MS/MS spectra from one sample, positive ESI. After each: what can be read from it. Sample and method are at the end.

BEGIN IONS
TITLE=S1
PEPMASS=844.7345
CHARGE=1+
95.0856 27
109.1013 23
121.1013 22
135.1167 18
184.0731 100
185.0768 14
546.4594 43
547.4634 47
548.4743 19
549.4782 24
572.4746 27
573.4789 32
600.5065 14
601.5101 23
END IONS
Fragments with one fitting formula: 135.1167 C10H15+, 121.1013 C9H13+, 109.1013 C8H13+, 95.0856 C7H11+. Retention 67.6 min.

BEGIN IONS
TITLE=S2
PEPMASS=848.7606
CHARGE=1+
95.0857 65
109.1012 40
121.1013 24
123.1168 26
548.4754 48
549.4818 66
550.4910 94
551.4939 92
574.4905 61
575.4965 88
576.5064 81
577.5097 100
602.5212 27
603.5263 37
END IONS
Best ion formula, uncertain: C53H100NO6+. What was isolated is the M+2 isotope of that ion. Retention 69.4 min.

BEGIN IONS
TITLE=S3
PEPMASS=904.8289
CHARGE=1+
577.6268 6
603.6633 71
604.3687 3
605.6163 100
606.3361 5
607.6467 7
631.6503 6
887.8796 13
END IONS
Best ion formula, uncertain: C57H110NO6+. Retention 71.8 min.

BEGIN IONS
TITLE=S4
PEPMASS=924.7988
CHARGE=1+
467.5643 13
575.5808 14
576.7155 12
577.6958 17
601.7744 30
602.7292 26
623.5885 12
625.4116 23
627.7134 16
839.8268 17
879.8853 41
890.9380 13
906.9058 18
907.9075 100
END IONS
Best ion formula, uncertain: C59H106NO6+. Retention 68.8 min.

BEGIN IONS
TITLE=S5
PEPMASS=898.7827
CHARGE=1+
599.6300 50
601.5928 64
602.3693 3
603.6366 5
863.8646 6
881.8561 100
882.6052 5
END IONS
The ion is C57H104NO6+. A better scan would help confirm this. Retention 69.6 min.

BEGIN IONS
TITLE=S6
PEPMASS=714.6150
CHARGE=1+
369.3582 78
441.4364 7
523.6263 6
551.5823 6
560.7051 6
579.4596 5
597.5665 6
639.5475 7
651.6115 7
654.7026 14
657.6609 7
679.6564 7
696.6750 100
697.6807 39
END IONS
Best ion formula, uncertain: C49H80NO2+. A better scan would help confirm this. Retention 71.2 min.

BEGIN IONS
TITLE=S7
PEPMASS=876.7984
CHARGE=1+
575.5804 13
576.7111 4
577.5934 100 C39H77O2+
578.5615 4
579.6071 10 C39H79O2+
602.6786 3
603.6013 66
605.5732 5
859.8431 17
END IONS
C55H106NO6+; most likely C55H102O6 as [M+NH4]+. No structure assigned. A better scan would help confirm this. Confidence 0.93. Retention 72.3 min.

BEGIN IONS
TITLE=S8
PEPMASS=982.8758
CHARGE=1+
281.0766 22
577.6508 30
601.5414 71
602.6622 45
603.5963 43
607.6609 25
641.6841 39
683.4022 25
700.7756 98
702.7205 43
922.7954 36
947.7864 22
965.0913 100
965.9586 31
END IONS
Best ion formula, uncertain: C63H116NO6+. Retention 70.3 min.

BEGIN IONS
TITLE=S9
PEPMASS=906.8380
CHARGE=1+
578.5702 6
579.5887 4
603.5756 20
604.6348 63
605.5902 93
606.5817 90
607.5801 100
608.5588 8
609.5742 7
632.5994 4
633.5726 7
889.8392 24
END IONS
The ion is C57H110NO6+. What was isolated is the M+2 isotope of that ion. Retention 71.8 min.

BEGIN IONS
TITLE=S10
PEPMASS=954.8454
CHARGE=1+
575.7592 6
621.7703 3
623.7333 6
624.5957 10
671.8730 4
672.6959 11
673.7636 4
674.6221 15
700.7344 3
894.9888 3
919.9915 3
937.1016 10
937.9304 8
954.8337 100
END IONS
Best ion formula, uncertain: C61H112NO6+. Retention 69.4 min.

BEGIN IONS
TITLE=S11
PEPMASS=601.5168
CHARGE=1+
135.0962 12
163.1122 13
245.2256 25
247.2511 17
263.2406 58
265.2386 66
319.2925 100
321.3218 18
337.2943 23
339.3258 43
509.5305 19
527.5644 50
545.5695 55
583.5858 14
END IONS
Best ion formula, uncertain: C39H69O4+. Some main peaks are unassigned, so the spectrum may be mixed. Retention 70.4 min.

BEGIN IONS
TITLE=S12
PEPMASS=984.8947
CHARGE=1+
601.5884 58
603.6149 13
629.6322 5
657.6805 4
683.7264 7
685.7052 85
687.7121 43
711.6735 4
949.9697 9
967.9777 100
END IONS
Best ion formula, uncertain: C63H118NO6+. Retention 72.4 min.

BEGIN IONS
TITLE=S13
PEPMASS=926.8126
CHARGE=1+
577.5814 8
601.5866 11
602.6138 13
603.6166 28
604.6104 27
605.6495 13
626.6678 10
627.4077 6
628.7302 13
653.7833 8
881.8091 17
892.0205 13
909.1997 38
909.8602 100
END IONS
Best ion formula, uncertain: C59H108NO6+. A better scan would help confirm this. Retention 69.5 min.

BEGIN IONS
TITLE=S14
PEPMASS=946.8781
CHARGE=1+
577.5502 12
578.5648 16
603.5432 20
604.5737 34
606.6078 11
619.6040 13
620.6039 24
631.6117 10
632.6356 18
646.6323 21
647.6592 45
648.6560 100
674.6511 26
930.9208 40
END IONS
Best ion formula, uncertain: C60H116NO6+. Retention 72.6 min.

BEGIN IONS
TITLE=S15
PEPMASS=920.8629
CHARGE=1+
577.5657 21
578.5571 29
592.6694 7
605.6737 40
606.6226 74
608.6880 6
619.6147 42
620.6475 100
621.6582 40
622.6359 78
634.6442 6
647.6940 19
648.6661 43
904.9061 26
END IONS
Best ion formula, uncertain: C58H114NO6+. Retention 72.7 min.

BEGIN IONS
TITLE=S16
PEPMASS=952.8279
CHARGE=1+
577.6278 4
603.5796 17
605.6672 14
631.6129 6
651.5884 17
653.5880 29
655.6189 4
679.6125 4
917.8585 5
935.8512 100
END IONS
Best ion formula, uncertain: C61H110NO6+. A better scan would help confirm this. Some main peaks are unassigned, so the spectrum may be mixed. Retention 70.8 min.

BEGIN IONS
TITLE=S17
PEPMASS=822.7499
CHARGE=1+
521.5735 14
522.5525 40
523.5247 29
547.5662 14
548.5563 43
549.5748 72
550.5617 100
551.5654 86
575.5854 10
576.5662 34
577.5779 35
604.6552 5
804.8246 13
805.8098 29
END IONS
Best ion formula, uncertain: C51H100NO6+. A better scan would help confirm this. Retention 69.1 min.

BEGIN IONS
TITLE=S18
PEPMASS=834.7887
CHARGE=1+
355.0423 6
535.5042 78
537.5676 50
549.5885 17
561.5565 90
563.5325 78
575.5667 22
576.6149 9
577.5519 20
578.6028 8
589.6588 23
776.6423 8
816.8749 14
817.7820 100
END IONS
The ion is C53H104NO5+. A better scan would help confirm this. Retention 71.4 min.

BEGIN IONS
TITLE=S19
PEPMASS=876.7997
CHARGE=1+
575.5758 52 C39H75O2+
577.5668 99
579.5735 43 C38H75O3+
603.5720 100 C40H75O3+
604.2662 4
605.5781 8
859.8334 16
END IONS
Best ion formula, uncertain: C55H106NO6+. Retention 71.2 min.

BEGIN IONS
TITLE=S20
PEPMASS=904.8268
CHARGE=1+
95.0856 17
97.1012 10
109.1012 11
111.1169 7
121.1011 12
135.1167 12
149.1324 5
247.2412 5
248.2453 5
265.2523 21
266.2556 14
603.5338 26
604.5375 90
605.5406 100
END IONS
Best ion formula, uncertain: C57H108NO6+. What was isolated is the M+2 isotope of that ion. Retention 70.8 min.

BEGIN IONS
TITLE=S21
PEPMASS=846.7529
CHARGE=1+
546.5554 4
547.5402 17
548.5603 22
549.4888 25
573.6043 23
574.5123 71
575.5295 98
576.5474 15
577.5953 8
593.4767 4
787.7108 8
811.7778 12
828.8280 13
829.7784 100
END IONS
Best ion formula, uncertain: C53H100NO6+. Retention 68.3 min.

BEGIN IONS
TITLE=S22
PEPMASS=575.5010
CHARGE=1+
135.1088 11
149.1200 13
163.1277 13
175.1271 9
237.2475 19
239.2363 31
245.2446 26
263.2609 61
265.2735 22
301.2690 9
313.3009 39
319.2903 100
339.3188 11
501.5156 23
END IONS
The ion is C37H67O4+. A better scan would help confirm this. Some main peaks are unassigned, so the spectrum may be mixed. Retention 70.3 min.

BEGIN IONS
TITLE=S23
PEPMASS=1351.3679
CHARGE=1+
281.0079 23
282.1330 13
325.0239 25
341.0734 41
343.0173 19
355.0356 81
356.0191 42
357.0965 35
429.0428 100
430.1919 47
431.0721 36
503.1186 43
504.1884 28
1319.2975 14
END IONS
Reads as siloxane background ion. A better scan would help confirm this. Confidence 0.93. Retention 70.1 min.

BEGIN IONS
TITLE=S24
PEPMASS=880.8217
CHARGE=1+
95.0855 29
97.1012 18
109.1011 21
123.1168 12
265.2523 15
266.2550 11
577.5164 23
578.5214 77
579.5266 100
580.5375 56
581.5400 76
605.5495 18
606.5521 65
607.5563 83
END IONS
Fragments with one fitting formula: 123.1168 C9H15+, 109.1011 C8H13+, 97.1012 C7H13+, 95.0855 C7H11+. Retention 71.7 min.

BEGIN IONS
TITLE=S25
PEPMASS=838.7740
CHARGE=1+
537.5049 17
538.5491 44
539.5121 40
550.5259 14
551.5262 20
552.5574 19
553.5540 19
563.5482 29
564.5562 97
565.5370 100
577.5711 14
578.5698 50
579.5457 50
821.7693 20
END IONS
Best ion formula, uncertain: C52H102NO6+. What was isolated is the M+2 isotope of that ion. Retention 70.5 min.

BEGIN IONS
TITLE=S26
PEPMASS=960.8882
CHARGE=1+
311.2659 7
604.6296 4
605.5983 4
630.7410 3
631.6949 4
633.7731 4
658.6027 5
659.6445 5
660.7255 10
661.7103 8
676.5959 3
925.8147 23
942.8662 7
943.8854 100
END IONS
Best ion formula, uncertain: C61H116NO6+. What was isolated is the M+2 isotope of that ion. Retention 71.9 min.

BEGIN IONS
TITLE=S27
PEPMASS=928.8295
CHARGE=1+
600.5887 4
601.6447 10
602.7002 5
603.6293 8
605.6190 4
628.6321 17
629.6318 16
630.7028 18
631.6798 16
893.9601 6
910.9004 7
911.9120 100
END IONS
Best ion formula, uncertain: C59H110NO6+. Some main peaks are unassigned, so the spectrum may be mixed. Retention 70.3 min.

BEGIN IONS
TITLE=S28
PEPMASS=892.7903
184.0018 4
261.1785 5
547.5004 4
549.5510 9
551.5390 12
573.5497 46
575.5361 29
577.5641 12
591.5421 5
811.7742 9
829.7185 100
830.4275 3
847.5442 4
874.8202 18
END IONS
Best ion formula, uncertain: C55H106NO7+. Another ion of the same compound would help confirm this. Retention 65.6 min.

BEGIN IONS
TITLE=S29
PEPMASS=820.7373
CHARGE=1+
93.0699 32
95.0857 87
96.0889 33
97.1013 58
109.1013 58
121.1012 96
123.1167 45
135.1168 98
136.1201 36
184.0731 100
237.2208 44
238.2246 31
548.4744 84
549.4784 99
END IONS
Fragments with one fitting formula: 135.1168 C10H15+, 123.1167 C9H15+, 121.1012 C9H13+, 109.1013 C8H13+, 97.1013 C7H13+, 95.0857 C7H11+, 93.0699 C7H9+. Retention 68.1 min.

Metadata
Organism or sample type: Mus musculus
MS platform: LTQ Orbitrap Velos Pro
Material: lung
Treatment: mock inoculation (PBS)
Method: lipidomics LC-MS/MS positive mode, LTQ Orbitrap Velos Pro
Time: 1 days
Study: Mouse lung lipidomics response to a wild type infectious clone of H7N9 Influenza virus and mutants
